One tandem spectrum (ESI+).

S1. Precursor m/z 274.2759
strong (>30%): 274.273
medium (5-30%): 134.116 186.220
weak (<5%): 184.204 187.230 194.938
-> Best ion formula, uncertain: C16H36NO2+. Likely class: Organonitrogen compounds. Elutes at 5.3 min.
Peaks: 274.273 = C16H36NO2+ precursor; 186.220 = C12H28N+ loss of C4H8O2; 184.204 = C12H26N+ loss of C4H10O2; 134.116 = C6H16NO2+ loss of C10H20

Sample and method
Study organism: Homo sapiens
MS platform: maXis
Material: child mattress dust
Health: no asthma
Title: Mattress Dust
MassIVE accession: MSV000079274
